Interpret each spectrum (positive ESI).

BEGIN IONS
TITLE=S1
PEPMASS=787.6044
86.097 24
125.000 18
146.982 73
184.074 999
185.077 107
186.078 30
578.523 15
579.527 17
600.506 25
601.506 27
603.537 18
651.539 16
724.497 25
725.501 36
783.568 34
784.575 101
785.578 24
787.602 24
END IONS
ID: Ion formula C44H85NO8P+; adduct and structure open. The selected precursor is its M+1 isotope peak. (p = 0.97). Observed at 9.1 min.

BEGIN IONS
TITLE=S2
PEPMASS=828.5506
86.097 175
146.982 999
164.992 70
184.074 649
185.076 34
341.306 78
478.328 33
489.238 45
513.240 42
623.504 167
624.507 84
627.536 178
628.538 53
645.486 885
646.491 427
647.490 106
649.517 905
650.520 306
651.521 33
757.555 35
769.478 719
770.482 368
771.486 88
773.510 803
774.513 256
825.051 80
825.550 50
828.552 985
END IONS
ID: Best ion formula, uncertain: C46H80NNaO8P+. (p = 0.53). Observed at 8.4 min.
Peak formulas, by exact mass: 86.097 = C5H12N+; 146.982 = C2H5NaO4P+; 164.992 = C2H7NaO5P+; 341.306 = C21H41O3+; 489.238 = C25H39NaO6P+; 513.240 = C27H39NaO6P+; 769.478 = C43H71NaO8P+ (C3H9N lost); 773.510 = C43H75NaO8P+ (C3H5N lost); 828.552 = precursor

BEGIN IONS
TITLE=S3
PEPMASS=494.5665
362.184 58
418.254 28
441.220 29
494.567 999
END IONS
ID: Best ion formula, uncertain: C34H72N+. Observed at 8.5 min.

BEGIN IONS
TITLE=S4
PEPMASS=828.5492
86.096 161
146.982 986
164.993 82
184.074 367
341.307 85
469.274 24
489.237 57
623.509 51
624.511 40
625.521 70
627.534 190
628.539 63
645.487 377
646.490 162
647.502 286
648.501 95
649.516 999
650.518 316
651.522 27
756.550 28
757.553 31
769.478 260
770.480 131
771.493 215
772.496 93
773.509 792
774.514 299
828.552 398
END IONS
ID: Best ion formula, uncertain: C46H80NNaO8P+. (p = 0.53). Observed at 9.0 min.
Peak formulas, by exact mass: 86.096 = C5H12N+; 146.982 = C2H5NaO4P+; 164.993 = C2H7NaO5P+; 341.307 = C21H41O3+; 769.478 = C43H71NaO8P+ (C3H9N lost); 771.493 = C43H73NaO8P+ (C3H7N lost); 773.509 = C43H75NaO8P+ (C3H5N lost); 828.552 = precursor

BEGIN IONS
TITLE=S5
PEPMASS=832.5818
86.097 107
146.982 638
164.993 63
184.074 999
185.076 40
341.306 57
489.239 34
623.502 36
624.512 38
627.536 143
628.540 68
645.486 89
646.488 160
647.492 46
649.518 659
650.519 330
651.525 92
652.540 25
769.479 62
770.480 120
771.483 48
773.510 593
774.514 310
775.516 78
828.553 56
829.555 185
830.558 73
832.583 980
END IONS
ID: Best ion formula, uncertain: C46H84NNaO8P+. (p = 0.61). Observed at 8.4 min.
Peak formulas, by exact mass: 86.097 = C5H12N+; 146.982 = C2H5NaO4P+; 164.993 = C2H7NaO5P+; 341.306 = C21H41O3+; 773.510 = C43H75NaO8P+ (C3H9N lost); 832.583 = precursor

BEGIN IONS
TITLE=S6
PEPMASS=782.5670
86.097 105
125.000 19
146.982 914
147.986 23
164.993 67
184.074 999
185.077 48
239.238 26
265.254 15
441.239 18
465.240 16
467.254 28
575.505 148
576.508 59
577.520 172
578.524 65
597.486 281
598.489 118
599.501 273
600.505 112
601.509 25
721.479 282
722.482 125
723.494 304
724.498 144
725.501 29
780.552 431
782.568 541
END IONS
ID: Best ion formula, uncertain: C42H82NNaO8P+. (p = 0.86). Observed at 9.4 min.
Peak formulas, by exact mass: 86.097 = C5H12N+; 146.982 = C2H5NaO4P+; 164.993 = C2H7NaO5P+; 599.501 = C37H68NaO4+ (C5H14NO4P lost); 723.494 = C39H73NaO8P+ (C3H9N lost); 782.568 = precursor

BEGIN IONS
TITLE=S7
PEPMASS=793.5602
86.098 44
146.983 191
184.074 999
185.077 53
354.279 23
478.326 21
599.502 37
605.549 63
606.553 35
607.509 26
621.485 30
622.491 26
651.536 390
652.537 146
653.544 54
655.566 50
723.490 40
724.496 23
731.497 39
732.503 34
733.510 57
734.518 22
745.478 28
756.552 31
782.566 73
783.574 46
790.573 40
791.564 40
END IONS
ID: Ion formula C45H79NO8P+; adduct and structure open. The selected precursor is its M+1 isotope peak. (p = 0.92). Observed at 8.9 min.

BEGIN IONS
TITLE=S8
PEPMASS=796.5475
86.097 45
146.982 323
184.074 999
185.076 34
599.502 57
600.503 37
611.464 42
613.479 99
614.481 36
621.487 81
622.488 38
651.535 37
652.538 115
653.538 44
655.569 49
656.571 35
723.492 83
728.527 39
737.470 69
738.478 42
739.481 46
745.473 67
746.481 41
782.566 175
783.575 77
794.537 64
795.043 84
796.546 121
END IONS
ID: Best ion formula, uncertain: C42H80NNaO9P+. (p = 0.64). Observed at 9.0 min.
Peak formulas, by exact mass: 86.097 = C5H12N+; 146.982 = C2H5NaO4P+; 723.492 = C39H73NaO8P+ (C3H7NO lost); 796.546 = precursor

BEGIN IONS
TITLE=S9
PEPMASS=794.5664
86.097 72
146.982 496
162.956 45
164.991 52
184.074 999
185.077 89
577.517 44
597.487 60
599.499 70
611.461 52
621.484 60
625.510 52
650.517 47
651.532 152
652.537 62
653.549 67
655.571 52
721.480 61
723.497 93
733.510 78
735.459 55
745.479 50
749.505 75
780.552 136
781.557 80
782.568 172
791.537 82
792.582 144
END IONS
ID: Ion formula C45H81NO8P+; adduct and structure open. A better scan would help confirm this. (p = 0.90). Observed at 9.5 min.
Peak formulas, by exact mass: 86.097 = C5H12N+; 184.074 = C5H15NO4P+; 651.532 = C36H76O7P+ (C9H5NO lost); 655.571 = C43H75O4+ (C2H6NO4P lost); 721.480 = C41H70O8P+ (C4H11N lost); 723.497 = C41H72O8P+ (C4H9N lost)

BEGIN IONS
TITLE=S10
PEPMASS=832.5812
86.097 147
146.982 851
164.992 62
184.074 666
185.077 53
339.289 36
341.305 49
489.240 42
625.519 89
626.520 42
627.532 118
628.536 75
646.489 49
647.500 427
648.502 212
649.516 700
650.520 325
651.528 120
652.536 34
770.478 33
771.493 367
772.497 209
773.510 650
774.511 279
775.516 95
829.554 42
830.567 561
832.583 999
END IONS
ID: Best ion formula, uncertain: C46H84NNaO8P+. (p = 0.61). Observed at 9.1 min.
Peak formulas, by exact mass: 86.097 = C5H12N+; 146.982 = C2H5NaO4P+; 164.992 = C2H7NaO5P+; 341.305 = C21H41O3+; 489.240 = C25H39NaO6P+; 627.532 = C39H72NaO4+; 773.510 = C43H75NaO8P+ (C3H9N lost); 832.583 = precursor

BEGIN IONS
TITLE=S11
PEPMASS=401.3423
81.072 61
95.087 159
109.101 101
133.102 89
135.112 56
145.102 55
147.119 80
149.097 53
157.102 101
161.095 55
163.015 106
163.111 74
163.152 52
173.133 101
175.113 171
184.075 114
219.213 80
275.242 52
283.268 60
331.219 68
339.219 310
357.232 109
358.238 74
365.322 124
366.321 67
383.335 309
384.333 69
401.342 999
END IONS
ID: Mass differences fit 2 H2O to 365.322. Fragments with one fitting formula: 173.133 C13H17+, 157.102 C12H13+, 149.097 C10H13O+, 133.102 C10H13+, 109.101 C8H13+, 95.087 C7H11+. No confident formula. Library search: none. Observed at 8.9 min.

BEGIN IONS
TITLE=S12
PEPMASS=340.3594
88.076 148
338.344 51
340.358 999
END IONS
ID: Likely formula C22H45NO ([M+H]+, ion C22H46NO+). A better scan would help confirm this. (p = 0.92). Observed at 9.4 min.
Peak formulas, by exact mass: 88.076 = C4H10NO+; 340.358 = precursor
Candidates for C22H45NO [M+H]+, with the chance of each: N-octadecylbutanamide, CCCCCCCCCCCCCCCCCCNC(=O)CCC (10%); 4-octadecylmorpholine, CCCCCCCCCCCCCCCCCCN1CCOCC1 (5%); 2-methyl-N-octadecylpropanamide, CCCCCCCCCCCCCCCCCCNC(=O)C(C)C (3%); other (82%)

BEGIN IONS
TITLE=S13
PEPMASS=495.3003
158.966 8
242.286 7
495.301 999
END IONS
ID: Ion formula C29H45NaO3P+; adduct and structure open. This ion alone may not settle the call. Observed at 9.2 min.

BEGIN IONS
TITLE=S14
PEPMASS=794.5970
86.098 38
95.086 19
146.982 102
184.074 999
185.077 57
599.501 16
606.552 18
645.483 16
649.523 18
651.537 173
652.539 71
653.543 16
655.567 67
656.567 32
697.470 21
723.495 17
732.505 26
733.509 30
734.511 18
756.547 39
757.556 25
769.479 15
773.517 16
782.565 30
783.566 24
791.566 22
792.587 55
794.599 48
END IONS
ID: Tentatively the lipid PC 34:0;O2 (C42H84NO10P, [M+H]+). A better scan would help confirm this. (p = 0.65). Observed at 8.8 min.
Peak formulas, by exact mass: 184.074 = C5H15NO4P+; 794.599 = precursor

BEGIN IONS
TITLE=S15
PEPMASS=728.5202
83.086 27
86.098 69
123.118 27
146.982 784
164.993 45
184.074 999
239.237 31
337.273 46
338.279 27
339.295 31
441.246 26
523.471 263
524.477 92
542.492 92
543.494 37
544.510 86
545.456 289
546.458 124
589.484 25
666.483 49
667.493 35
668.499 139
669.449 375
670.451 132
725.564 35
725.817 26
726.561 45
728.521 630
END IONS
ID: Best ion formula, uncertain: C38H76NNaO8P+. Class: Glycerophospholipids. (p = 0.75). Observed at 9.0 min.
Peak formulas, by exact mass: 86.098 = C5H12N+; 146.982 = C2H5NaO4P+; 164.993 = C2H7NaO5P+; 337.273 = C19H38NaO3+; 523.471 = C31H64NaO4+; 666.483 = C36H70NNaO6P+ (C2H6O2 lost); 668.499 = C36H72NNaO6P+ (C2H4O2 lost); 669.449 = C35H67NaO8P+ (C3H9N lost); 728.521 = precursor

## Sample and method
Species: Mus musculus
MS platform: impact
Preparation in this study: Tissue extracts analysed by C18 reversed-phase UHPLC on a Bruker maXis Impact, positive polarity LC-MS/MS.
Run details: method: C18 RP-UHPLC positive maXis Impact; material: cervix
